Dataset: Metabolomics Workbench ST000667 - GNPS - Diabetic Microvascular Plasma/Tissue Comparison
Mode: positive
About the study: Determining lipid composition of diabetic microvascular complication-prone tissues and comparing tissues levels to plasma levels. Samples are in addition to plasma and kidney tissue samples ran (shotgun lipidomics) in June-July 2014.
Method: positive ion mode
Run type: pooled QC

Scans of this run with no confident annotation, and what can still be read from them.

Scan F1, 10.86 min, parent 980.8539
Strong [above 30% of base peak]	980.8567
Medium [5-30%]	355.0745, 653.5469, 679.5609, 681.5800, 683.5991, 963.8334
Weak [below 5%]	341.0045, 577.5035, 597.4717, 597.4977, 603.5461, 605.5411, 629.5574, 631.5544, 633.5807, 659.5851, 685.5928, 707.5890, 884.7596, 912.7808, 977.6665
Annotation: Tentative composition C63H114NO6+. Class: Glycerolipids.
Peak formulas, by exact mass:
- m/z 980.8567 C63H114NO6+ (precursor)
- m/z 963.8334 C63H111O6+ (NH3 lost)
- m/z 683.5991 C45H79O4+
- m/z 681.5800 C45H77O4+
- m/z 679.5609 C45H75O4+
- m/z 653.5469 C43H73O4+
- m/z 633.5807 C41H77O4+
- m/z 603.5461 C43H71O+

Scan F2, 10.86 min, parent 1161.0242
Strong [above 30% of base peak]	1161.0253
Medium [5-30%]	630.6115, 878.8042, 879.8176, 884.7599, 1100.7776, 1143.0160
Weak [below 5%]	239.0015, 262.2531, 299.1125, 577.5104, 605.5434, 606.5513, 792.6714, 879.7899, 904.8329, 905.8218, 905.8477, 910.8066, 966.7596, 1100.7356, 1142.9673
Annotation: Ion C72H138NO9+, likely [M+H]+ of C72H137NO9; structure open. This scan alone may not settle the call.
Peak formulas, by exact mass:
- m/z 1161.0253 C72H138NO9+ (precursor)
- m/z 1143.0160 C72H136NO8+ (H2O lost)
- m/z 910.8066 C55H108NO8+
- m/z 905.8477 C58H113O6+
- m/z 905.8218 C57H109O7+
- m/z 904.8329 C57H110NO6+
- m/z 884.7599 C52H102NO9+
- m/z 792.6714 C48H90NO7+
- m/z 299.1125 C14H19O7+
- m/z 262.2531 C18H32N+

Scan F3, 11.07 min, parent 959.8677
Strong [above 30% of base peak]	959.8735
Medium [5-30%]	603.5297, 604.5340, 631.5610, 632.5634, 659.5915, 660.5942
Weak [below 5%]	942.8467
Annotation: Tentative composition C60H115N2O6+. Another ion of the same compound would help confirm this.
Peak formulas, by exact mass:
- m/z 959.8735 C60H115N2O6+ (precursor)
- m/z 942.8467 C60H112NO6+ (NH3 lost)
- m/z 660.5942 C42H78NO4+
- m/z 632.5634 C40H74NO4+
- m/z 604.5340 C38H70NO4+
